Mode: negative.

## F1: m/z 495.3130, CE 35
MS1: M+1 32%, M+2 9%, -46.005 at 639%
119.0848 2 C9H11-
122.9172 2
158.0802 2
229.0163 31 C9H9O5S-
259.3250 2
350.7022 2
432.5291 2
433.7096 2
492.1302 2
495.3131 100 precursor
ID: The ion is C28H47O5S-. This scan alone may not settle the call. Elutes at 161 s.

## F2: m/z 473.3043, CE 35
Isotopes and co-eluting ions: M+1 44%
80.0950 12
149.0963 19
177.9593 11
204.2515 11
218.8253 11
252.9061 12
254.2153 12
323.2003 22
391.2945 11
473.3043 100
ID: Tentative composition C32H41O3-. This scan alone may not settle the call. Elutes at 164 s.

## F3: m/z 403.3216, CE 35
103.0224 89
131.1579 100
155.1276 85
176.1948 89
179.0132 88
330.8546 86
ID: Tentative composition C26H43O3-. This ion alone may not settle the call. Much of the strong signal is not assigned to this ion. The spectrum may be mixed. Elutes at 166 s.

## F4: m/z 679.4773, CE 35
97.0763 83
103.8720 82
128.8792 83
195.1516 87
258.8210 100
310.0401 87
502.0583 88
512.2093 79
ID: The ion is C39H67O9-. This scan alone may not settle the call. Much of the strong signal is not assigned to this ion. Elutes at 174 s.

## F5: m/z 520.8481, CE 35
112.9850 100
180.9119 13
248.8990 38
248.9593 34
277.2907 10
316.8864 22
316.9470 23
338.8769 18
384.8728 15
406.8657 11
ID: Likely inorganic or metal-containing ion. The spectrum may be mixed. Elutes at 192 s.

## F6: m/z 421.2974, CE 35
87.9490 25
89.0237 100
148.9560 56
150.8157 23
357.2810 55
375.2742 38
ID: Mass differences fit CH2O2 + H2O to 357.2810. No formula scored well. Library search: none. The spectrum may be mixed. Elutes at 186 s.

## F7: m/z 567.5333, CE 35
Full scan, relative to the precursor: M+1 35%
283.2630 100 C18H35O2-
ID: Tentative composition C36H71O4-. Elutes at 202 s.

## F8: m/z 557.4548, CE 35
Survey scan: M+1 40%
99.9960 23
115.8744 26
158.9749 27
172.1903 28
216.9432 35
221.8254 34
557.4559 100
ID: Tentative composition C36H61O4-. This scan alone may not settle the call. Much of the strong signal is not assigned to this ion. Elutes at 195 s.

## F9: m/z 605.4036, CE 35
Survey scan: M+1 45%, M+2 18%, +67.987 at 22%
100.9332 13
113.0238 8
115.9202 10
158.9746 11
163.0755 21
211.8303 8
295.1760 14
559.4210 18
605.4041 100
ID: Tentative composition C35H57O8-. This scan alone may not settle the call. Elutes at 175 s.

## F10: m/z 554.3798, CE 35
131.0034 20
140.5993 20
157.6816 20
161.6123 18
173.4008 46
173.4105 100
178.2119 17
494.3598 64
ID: The ion is C27H57NO8P-. This scan alone may not settle the call. Much of the strong signal is not assigned to this ion. Elutes at 186 s.

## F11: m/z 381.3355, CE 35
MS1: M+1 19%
118.9669 2
119.9718 3
122.1273 2
150.9135 2
176.8996 3
176.9092 2
260.8704 2
263.7535 2
335.3298 24 C23H43O- (CH2O2 lost)
381.3356 100 precursor
ID: Tentative composition C24H45O3-. This scan alone may not settle the call. Elutes at 193 s.

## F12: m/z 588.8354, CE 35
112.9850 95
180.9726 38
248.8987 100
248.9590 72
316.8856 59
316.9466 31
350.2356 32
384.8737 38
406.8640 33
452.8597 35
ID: Likely inorganic or metal-containing ion. The spectrum may be mixed. Elutes at 199 s.

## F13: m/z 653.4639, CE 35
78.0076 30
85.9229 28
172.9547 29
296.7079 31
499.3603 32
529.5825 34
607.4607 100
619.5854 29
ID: Tentative composition C37H65O9-. Much of the strong signal is not assigned to this ion. Elutes at 170 s.

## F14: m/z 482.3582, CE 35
76.0048 8 CH2NO3-
195.7822 9
198.1237 100 C9H16N3O2-
282.9981 9
436.3526 96 C25H46N3O3- (CH2O2 lost)
446.3063 13
ID: Tentative composition C26H48N3O5-. The spectrum may be mixed. Elutes at 172 s.

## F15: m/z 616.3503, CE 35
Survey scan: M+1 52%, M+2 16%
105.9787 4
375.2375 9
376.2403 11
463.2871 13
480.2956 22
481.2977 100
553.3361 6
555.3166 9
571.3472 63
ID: Tentative formulas, best first: C34H50NO9- (91% of fragment height). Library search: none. Elutes at 168 s.

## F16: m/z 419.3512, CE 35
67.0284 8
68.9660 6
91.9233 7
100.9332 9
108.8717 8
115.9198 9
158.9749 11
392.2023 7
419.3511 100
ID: The ion is C27H47O3-. This scan alone may not settle the call. The spectrum may be mixed. Elutes at 181 s.

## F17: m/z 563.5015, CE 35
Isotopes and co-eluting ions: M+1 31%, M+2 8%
281.2471 100 C18H33O2-
ID: Tentative composition C36H67O4-. Elutes at 172 s.

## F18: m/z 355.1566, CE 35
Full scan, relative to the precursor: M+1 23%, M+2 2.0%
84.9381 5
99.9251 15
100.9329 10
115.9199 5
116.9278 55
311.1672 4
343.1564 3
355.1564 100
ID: Likely iron adduct ion: FeC17H31O4-. Elutes at 171 s.

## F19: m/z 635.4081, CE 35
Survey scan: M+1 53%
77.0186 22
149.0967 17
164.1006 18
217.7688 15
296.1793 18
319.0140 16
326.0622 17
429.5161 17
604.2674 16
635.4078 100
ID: The ion is C43H55O4-. This scan alone may not settle the call. Elutes at 186 s.

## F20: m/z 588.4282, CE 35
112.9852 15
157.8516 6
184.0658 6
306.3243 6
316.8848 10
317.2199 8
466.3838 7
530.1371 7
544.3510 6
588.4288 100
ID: The ion is C32H62NO6S-. This scan alone may not settle the call. The spectrum may be mixed. Elutes at 199 s.

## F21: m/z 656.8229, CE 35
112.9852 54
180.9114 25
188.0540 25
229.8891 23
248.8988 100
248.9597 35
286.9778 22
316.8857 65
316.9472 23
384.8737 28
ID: Likely inorganic or metal-containing ion. The spectrum may be mixed. Elutes at 192 s.

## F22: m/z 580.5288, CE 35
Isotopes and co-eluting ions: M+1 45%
98.9859 1
258.2329 1
269.1611 1
281.2471 11 C18H33O2-
295.1755 2
298.2733 10 C18H36NO2-
478.2908 1
534.4081 9
534.5256 1 C35H68NO2- (CH2O2 lost)
580.5284 100 precursor
ID: Tentative composition C36H70NO4-. This scan alone may not settle the call. Elutes at 170 s.

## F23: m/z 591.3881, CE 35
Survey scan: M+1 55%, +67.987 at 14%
94.9729 10
113.0238 18 C5H5O3-
121.0870 11 C5H13O3-
139.0540 10 C11H7-
149.0602 35 C9H9O2-
281.2485 15 C18H33O2-
291.9831 13
335.8342 12
377.8774 11
591.3876 100 precursor
ID: C34H55O8-; most likely C34H56O8 as [M-H]-. No structure assigned. This scan alone may not settle the call. Elutes at 171 s.

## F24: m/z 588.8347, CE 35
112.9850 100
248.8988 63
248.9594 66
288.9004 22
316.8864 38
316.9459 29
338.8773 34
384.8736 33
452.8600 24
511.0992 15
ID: Likely inorganic or metal-containing ion. The spectrum may be mixed. Elutes at 166 s.

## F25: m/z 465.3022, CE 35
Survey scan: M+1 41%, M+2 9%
91.8866 1
96.9594 20 HO4S-
142.1166 1
255.2314 1 C16H31O2-
260.8716 4
315.0618 1
328.8598 1
333.0716 1
421.3565 1
465.3022 100 precursor
ID: Tentatively cholesterol sulfate, CC(C)CCCC(C)C1CCC2C3CC=C4CC(OS(=O)(=O)O)CCC4(C)C3CCC12C or a related isomer (C27H46O4S, [M-H]-). Elutes at 169 s.
Possible structures for C27H46O4S [M-H]- (probability): cholesterol sulfate, CC(C)CCCC(C)C1CCC2C3CC=C4CC(OS(=O)(=O)O)CCC4(C)C3CCC12C (0.28) | CC(CCC(C)(C)C)C1CCC2C3CC=C4CC(OS(=O)(=O)O)CCC4(C)C3CCC12C (0.03) | none of these (0.69)

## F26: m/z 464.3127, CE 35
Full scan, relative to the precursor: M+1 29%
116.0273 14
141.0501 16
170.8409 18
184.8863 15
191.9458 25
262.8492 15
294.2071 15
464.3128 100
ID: Tentative composition C23H47NO6P-. This scan alone may not settle the call. Elutes at 186 s.

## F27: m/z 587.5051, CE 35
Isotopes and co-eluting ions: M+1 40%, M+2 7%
255.2318 100 C16H31O2-
ID: Tentative composition C38H67O4-. This scan alone may not settle the call. Elutes at 170 s.

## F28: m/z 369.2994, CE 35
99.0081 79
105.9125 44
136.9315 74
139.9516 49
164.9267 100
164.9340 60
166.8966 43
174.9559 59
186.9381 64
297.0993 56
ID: Tentative composition C22H41O4-. This scan alone may not settle the call. Much of the strong signal is not assigned to this ion. The spectrum may be mixed. Elutes at 189 s.

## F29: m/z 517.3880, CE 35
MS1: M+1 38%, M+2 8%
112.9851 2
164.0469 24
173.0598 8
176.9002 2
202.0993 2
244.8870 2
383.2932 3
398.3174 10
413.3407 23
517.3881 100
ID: Tentative formulas, best first: C32H53O5- (64% of fragment height). The first would be C32H54O5 as [M-H]-. Under C32H53O5-: assigned ions: 413.3407 C28H45O2-, 383.2932 C26H39O2-, 173.0598 C11H9O2-. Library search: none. Elutes at 205 s.

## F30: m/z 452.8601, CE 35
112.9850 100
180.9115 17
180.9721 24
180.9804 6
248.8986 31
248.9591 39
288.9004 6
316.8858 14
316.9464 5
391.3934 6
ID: Likely inorganic or metal-containing ion. The spectrum may be mixed. Elutes at 177 s.

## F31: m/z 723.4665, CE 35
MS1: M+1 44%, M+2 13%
87.0452 2 C4H7O2-
101.0609 2 C5H9O2-
102.8823 1
153.0918 1 C9H13O2-
439.2704 1 C24H39O7-
723.4720 100 precursor
ID: Tentatively Nigericin, COC1CC(CC2CCC(C)C(C(C)C(=O)O)O2)OC2(OC(C)(C3CCC(C)(C4OC(C5OC(O)(CO)C(C)CC5C)CC4C)O3)CC2C)C1C (C40H68O11, [M-H]-). Elutes at 206 s.
Possible structures for C40H68O11 [M-H]- (probability): Nigericin, COC1CC(CC2CCC(C)C(C(C)C(=O)O)O2)OC2(OC(C)(C3CCC(C)(C4OC(C5OC(O)(CO)C(C)CC5C)CC4C)O3)CC2C)C1C (0.58) | CC1CC(C)C(O)(CO)OC1C1CC(C)C(C2(C)CCC(C3(C)CC(C)C4(OC(CC5CCC(C)C(C(C)C(=O)O)O5)CC(CO)C4C)O3)O2)O1 (0.12) | Abierixin, COC1CC(CC(O)CCC(C)C=C(C)C(=O)O)OC2(OC(C)(C3CCC(C)(C4OC(C5OC(O)(CO)C(C)CC5C)CC4C)O3)CC2C)C1C (0.10) | COC1CC(CC2CCC(C)C(C(C)C(=O)O)O2)OC2(OC(C)(C(O)=CCC(C)C(O)=C(C)CCC3OC(O)(CO)C(C)CC3C)CC2C)C1C (0.04) | none of these (0.16)

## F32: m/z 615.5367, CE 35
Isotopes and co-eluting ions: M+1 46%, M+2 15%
283.2630 100 C18H35O2-
ID: The ion is C40H71O4-. This scan alone may not settle the call. Elutes at 204 s.

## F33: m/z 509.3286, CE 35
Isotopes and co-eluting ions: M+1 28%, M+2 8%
80.9645 26 HO3S-
84.8679 2
88.9381 2
89.8791 2
174.9549 2
304.9123 2
408.3687 2
463.3709 3
509.3286 100 precursor
ID: C29H49O5S-; most likely C29H50O5S as [M-H]-. No structure assigned. This scan alone may not settle the call. Elutes at 171 s.
Possible structures for C29H50O5S [M-H]- (probability): Cc1c(C)c2c(c(C)c1OS(=O)(=O)O)CCC(C)(CCCC(C)CCCC(C)CCCC(C)C)O2 (in silico) (0.15) | none of these (0.85)

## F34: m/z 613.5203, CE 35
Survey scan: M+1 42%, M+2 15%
281.2472 100 C18H33O2-
ID: Tentative composition C40H69O4-. Elutes at 172 s.

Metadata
Source: Homo sapiens
Acquired on: Obitrap ID-X Tribrid
This injection: clinical group: deceased body donor; time: 790 days post-mortem; decomposition stage: Skeletonised; material: tibial bone; method: HILIC, negative ESI, metabolomics
Title: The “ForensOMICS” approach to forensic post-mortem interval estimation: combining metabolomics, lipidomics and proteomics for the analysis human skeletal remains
